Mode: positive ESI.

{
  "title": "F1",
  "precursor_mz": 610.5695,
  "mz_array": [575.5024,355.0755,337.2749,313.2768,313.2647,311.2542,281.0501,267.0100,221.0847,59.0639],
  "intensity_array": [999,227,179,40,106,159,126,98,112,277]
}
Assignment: Ion formula probably C38H76NO4+. This scan alone may not settle the call. Retention time: 8.1 min.

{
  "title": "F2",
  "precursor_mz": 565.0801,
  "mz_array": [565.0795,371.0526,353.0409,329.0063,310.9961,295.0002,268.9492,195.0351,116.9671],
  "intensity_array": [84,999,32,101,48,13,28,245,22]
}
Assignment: Ranked ion formulas (unconfirmed): C27H22N2O8PS+ (score 0.13, explains 100%). Retention time: 8.2 min.

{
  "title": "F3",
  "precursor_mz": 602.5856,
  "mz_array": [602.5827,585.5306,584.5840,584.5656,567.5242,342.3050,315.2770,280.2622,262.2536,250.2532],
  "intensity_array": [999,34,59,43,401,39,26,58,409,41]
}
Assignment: A weak lead: Cer 40:2;O2, C40H77NO3, [M+H-H2O]+. This scan alone may not settle the call. (p = 0.61). Retention time: 8.2 min.
Assigned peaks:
  250.2532 C17H32N+
  262.2536 C18H32N+
  280.2622 C18H34NO+
  602.5827 C40H76NO2+ (precursor)

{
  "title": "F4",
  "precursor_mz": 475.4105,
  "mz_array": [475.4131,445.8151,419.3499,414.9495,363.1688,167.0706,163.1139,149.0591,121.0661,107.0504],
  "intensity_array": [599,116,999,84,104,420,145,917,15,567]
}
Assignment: Tentatively octadecyl 3-(3-tert-butyl-4-hydroxyphenyl)propanoate, CCCCCCCCCCCCCCCCCCOC(=O)CCc1ccc(O)c(C(C)(C)C)c1 or a related isomer (C31H54O3, [M+H]+). (p = 0.58). Retention time: 8.3 min.
Assigned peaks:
  107.0504 C7H7O+
  149.0591 C9H9O2+
  167.0706 C9H11O3+
  419.3499 C27H47O3+ (loss of C4H8)
  475.4131 C31H55O3+ (precursor)
Candidates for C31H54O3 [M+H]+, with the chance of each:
  octadecyl 3-(3-tert-butyl-4-hydroxyphenyl)propanoate, CCCCCCCCCCCCCCCCCCOC(=O)CCc1ccc(O)c(C(C)(C)C)c1, p=0.58
  tetradecyl 3-(3,5-ditert-butyl-4-hydroxyphenyl)propanoate, CCCCCCCCCCCCCCOC(=O)CCc1cc(C(C)(C)C)c(O)c(C(C)(C)C)c1, p=0.06
  octadecan-2-yl 3-(3-tert-butyl-4-hydroxyphenyl)propanoate, CCCCCCCCCCCCCCCCC(C)OC(=O)CCc1ccc(O)c(C(C)(C)C)c1, p=0.04
  octadecyl 3-(2-tert-butyl-4-hydroxyphenyl)propanoate, CCCCCCCCCCCCCCCCCCOC(=O)CCc1ccc(O)cc1C(C)(C)C, p=0.04
  none of these, p=0.28

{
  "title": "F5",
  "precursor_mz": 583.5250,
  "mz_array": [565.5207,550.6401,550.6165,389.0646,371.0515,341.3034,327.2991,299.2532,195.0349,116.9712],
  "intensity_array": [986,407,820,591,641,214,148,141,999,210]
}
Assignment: Ion formula probably C36H71O5+. Some main peaks are unassigned, so the spectrum may be mixed. Retention time: 8.3 min.

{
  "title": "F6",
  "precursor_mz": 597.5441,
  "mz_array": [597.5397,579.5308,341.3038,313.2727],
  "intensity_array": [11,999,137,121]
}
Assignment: Ion formula C37H73O5+; adduct and structure open. This ion alone may not settle the call. Retention time: 8.5 min.

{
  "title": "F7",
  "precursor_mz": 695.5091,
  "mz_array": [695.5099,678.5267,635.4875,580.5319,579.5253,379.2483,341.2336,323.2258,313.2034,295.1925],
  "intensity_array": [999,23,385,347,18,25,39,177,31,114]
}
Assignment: Ranked ion formulas (unconfirmed): C39H72N2O6P+ (score 0.11, explains 90%). Retention time: 8.5 min.

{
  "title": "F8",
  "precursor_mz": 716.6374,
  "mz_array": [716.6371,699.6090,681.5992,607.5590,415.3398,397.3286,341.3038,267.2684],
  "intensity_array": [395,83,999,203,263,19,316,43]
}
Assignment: Tentatively CCCCCCCCCCCCCCCCCC(=O)OCC(O)COCC(CO)OC(=O)CCCCCCCCCCCCCCCCC or a related isomer (C42H82O7, [M+NH4]+). Likely class: Glycerolipids. (p = 0.53). Retention time: 8.5 min.
Assigned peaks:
  267.2684 C18H35O+
  341.3038 C21H41O3+
  415.3398 C24H47O5+
  681.5992 C42H81O6+ (loss of H2O + NH3)
  699.6090 C42H83O7+ (loss of NH3)
  716.6371 C42H86NO7+ (precursor)
Candidates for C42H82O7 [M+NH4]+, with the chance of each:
  CCCCCCCCCCCCCCCCCC(=O)OCC(O)COCC(O)COC(=O)CCCCCCCCCCCCCCCCC, p=0.12
  CCCCCCCCCCCCCCCCCC(=O)OCC(COCC(O)CO)OC(=O)CCCCCCCCCCCCCCCCC, p=0.07
  CCCCCCCCCCCCCCCCCC(=O)OC(CO)COCC(CO)OC(=O)CCCCCCCCCCCCCCCCC, p=0.06
  CCCCCCCCCCCCCCCCCC(=O)OCC(O)COCC(CO)OC(=O)CCCCCCCCCCCCCCCCC, p=0.04
  CCCCCCCCCCCCCCCCCC(=O)OCC(COC(=O)CCCCCCCCCCCCCCCCC)OCC(O)CO (in silico), p=0.03
  none of these, p=0.68

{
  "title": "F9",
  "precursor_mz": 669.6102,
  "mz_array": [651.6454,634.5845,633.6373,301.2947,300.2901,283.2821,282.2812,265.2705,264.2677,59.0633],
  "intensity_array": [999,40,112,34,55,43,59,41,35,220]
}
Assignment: Ion formula probably C40H81N2O5+. This ion alone may not settle the call. Retention time: 8.7 min.

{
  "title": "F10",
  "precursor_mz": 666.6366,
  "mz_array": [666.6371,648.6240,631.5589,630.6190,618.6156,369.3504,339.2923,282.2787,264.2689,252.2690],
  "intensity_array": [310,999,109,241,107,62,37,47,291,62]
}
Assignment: Ion formula C42H84NO4+; adduct and structure open. Retention time: 8.8 min.

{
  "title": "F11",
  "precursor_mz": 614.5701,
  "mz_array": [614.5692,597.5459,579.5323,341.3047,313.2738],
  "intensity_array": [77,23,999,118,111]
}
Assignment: C37H76NO5+; most likely C37H72O5 as [M+NH4]+. No structure assigned. Likely class: Glycerolipids. (p = 0.89). Retention time: 8.8 min.
Assigned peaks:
  313.2738 C19H37O3+
  341.3047 C21H41O3+
  579.5323 C37H71O4+ (loss of H2O + NH3)
  614.5692 C37H76NO5+ (precursor)

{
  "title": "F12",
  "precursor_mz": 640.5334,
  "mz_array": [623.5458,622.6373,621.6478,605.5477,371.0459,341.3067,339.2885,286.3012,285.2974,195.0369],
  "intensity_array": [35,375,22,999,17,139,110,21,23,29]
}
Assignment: Likely inorganic or metal-containing ion. (p = 0.80). Retention time: 8.9 min.

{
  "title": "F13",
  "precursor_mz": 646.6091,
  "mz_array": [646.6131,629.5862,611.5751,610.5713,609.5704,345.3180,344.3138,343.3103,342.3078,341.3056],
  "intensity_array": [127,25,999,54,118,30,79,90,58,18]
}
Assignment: Precursor loses H2O + NH3 to 611.5751. Ranked ion formulas (unconfirmed): C42H80NO3+ (score 0.83, explains 80%). Assuming C42H80NO3+: peaks explained: 611.5751 C42H75O2+, 344.3138 C20H42NO3+. Retention time: 8.9 min.

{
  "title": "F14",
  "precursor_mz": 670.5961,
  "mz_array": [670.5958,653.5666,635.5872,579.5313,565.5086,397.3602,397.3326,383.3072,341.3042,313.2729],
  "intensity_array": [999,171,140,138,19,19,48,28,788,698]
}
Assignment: Ion formula probably C40H80NO6+. Retention time: 9.1 min.
Assigned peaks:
  313.2729 C19H37O3+
  341.3042 C21H41O3+
  397.3326 C24H45O4+
  579.5313 C37H71O4+ (loss of C3H9NO2)
  670.5958 C40H80NO6+ (precursor)

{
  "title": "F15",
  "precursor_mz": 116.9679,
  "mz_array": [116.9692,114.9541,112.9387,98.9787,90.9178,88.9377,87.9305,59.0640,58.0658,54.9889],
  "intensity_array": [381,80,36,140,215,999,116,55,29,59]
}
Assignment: Likely inorganic or metal-containing ion. (p = 0.80). Retention time: 9.2 min.

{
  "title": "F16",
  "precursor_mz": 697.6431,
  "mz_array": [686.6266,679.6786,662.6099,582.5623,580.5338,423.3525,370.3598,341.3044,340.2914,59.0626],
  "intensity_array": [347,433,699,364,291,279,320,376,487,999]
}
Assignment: Ion formula C42H85N2O5+; adduct and structure open. This ion alone may not settle the call. Retention time: 9.2 min.

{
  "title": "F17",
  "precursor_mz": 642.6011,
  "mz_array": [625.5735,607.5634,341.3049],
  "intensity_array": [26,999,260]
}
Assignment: Ion formula probably C39H80NO5+. Retention time: 9.3 min.
Assigned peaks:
  341.3049 C21H41O3+
  607.5634 C39H75O4+ (loss of H2O + NH3)

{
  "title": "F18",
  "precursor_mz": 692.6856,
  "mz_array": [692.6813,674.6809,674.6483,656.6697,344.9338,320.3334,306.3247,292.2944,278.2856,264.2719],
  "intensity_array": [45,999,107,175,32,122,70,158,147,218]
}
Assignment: Precursor loses H2O to 674.6809, 2 H2O to 656.6697. Ranked ion formulas (unconfirmed): C45H90NO3+ (score 0.48, explains 60%). Retention time: 9.5 min.

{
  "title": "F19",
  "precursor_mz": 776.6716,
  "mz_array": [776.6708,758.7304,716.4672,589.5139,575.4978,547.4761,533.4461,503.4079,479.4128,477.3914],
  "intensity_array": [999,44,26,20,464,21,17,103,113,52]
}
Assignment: Ion formula C48H90NO6+; adduct and structure open. This scan alone may not settle the call. Retention time: 9.6 min.

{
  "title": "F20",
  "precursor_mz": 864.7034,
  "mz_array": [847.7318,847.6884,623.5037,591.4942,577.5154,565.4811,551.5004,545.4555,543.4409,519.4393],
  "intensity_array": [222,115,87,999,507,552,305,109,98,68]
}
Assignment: Ion formula C55H94NO6+; adduct and structure open. Likely class: Glycerolipids. (p = 0.99). Retention time: 9.6 min.
Assigned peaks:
  519.4393 C33H59O4+
  543.4409 C35H59O4+
  545.4555 C35H61O4+
  551.5004 C35H67O4+
  565.4811 C35H65O5+
  577.5154 C37H69O4+
  623.5037 C41H67O4+

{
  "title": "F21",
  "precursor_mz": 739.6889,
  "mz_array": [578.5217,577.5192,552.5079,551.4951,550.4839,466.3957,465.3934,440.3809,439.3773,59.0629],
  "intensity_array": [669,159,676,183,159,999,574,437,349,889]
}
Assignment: Ion formula probably C45H91N2O5+. This ion alone may not settle the call. Retention time: 9.6 min.

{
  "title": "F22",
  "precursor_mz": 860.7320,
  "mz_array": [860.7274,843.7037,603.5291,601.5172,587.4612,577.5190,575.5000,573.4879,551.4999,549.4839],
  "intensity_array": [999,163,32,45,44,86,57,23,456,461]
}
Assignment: C53H98NO7+; most likely C53H94O7 as [M+NH4]+. No structure assigned. (p = 0.97). Retention time: 9.8 min.
Assigned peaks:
  551.4999 C35H67O4+
  573.4879 C37H65O4+
  575.5000 C37H67O4+
  577.5190 C37H69O4+
  601.5172 C39H69O4+
  843.7037 C53H95O7+ (loss of NH3)
  860.7274 C53H98NO7+ (precursor)

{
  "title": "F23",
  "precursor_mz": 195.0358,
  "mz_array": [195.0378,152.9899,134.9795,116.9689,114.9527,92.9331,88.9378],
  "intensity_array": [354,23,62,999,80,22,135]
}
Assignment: Likely inorganic or metal-containing ion. (p = 0.80). Retention time: 9.8 min.

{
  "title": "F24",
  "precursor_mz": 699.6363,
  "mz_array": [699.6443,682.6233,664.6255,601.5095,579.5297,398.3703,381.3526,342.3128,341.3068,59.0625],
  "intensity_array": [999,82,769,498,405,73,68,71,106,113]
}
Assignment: Likely inorganic or metal-containing ion. This scan alone may not settle the call. (p = 0.77). Retention time: 9.8 min.

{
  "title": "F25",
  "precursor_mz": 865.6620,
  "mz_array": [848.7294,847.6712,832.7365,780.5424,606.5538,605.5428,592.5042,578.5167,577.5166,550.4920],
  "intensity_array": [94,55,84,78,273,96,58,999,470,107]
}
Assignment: Ion formula probably C53H94KO6+. Retention time: 10.1 min.
Assigned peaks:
  577.5166 C37H69O4+
  578.5167 C39H71K+•
  605.5428 C41H74K+
  606.5538 C41H75K+•

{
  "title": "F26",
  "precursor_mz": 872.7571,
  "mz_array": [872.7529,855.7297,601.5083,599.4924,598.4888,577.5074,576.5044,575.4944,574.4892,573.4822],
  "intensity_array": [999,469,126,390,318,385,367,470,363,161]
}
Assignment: Ion formula C55H100NO6+; adduct and structure open. Likely class: Glycerolipids. What was isolated is the M+2 isotope of that ion. (p = 0.97). Retention time: 10.1 min.

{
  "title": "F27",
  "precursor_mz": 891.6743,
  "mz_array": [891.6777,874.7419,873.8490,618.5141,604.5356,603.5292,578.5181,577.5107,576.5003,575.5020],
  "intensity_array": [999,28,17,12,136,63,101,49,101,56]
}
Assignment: Ion formula probably C55H96KO6+. Retention time: 10.1 min.
Assigned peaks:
  575.5020 C37H67O4+
  576.5003 C39H69K+•
  577.5107 C39H70K+
  578.5181 C39H71K+•
  603.5292 C41H72K+
  604.5356 C41H73K+•
  891.6777 C55H96KO6+ (precursor)

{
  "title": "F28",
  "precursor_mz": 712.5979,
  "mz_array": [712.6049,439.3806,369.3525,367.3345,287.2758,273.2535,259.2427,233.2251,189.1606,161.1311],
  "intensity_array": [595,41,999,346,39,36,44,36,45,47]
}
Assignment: A weak lead: CE 22:7, C49H74O2, [M+NH4]+. (p = 0.64). Retention time: 10.4 min.
Assigned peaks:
  259.2427 C19H31+
  367.3345 C27H43+
  369.3525 C27H45+
  712.6049 C49H78NO2+ (precursor)

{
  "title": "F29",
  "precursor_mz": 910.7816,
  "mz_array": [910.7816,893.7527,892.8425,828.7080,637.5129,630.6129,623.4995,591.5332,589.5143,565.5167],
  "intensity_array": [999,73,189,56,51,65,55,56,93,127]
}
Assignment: Ion formula C58H104NO6+; adduct and structure open. (p = 0.99). Retention time: 10.4 min.
Assigned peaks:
  565.5167 C36H69O4+
  591.5332 C38H71O4+
  623.4995 C41H67O4+
  630.6129 C46H78+•
  828.7080 C52H94NO6+ (loss of C6H10)
  910.7816 C58H104NO6+ (precursor)

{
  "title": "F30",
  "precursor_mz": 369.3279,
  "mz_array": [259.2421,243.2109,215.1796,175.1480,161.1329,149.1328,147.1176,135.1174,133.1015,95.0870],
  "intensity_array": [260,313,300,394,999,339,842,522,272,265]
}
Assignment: Fragments with one fitting formula: 161.1329 C12H17+, 149.1328 C11H17+, 147.1176 C11H15+, 135.1174 C10H15+, 133.1015 C10H13+. Retention time: 10.7 min.

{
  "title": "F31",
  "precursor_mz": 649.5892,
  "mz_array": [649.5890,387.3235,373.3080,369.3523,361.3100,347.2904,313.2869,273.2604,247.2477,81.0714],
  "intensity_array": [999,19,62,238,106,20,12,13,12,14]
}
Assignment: A weak lead: CE 18:2, C45H76O2, [M+H]+. (p = 0.56). Retention time: 10.7 min.
Assigned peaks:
  313.2869 C23H37+
  361.3100 C24H41O2+
  369.3523 C27H45+
  373.3080 C25H41O2+
  387.3235 C26H43O2+
  649.5890 C45H77O2+ (precursor)

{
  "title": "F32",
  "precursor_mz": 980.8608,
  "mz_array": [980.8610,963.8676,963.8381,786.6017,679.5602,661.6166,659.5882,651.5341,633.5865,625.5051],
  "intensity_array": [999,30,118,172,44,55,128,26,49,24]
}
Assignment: Ion formula C63H114NO6+; adduct and structure open. Likely class: Glycerolipids. (p = 0.98). Retention time: 10.9 min.
Assigned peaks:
  625.5051 C40H67NO4+•
  651.5341 C43H71O4+
  659.5882 C42H77NO4+•
  963.8381 C63H111O6+ (loss of NH3)
  963.8676 C63H113NO5+•
  980.8610 C63H114NO6+ (precursor)

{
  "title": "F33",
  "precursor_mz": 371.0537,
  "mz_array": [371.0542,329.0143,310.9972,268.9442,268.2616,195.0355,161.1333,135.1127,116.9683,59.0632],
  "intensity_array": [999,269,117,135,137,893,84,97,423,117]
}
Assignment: Likely metal adduct ion. This scan alone may not settle the call. (p = 0.75). Retention time: 11.1 min.

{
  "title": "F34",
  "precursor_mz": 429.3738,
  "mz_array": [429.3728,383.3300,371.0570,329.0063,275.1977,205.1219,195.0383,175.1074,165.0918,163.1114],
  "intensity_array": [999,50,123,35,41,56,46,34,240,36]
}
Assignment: Ion formula probably C29H49O2+. This scan alone may not settle the call. (p = 0.76). Retention time: 11.2 min.
Assigned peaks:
  163.1114 C11H15O+
  165.0918 C10H13O2+
  205.1219 C13H17O2+
  383.3300 C27H43O+ (loss of C2H6O)
  429.3728 C29H49O2+ (precursor)

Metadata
Sample origin: Homo sapiens
Sample: material: fasted plasma; clinical group: healthy control; method: positive mode QTOF
Study: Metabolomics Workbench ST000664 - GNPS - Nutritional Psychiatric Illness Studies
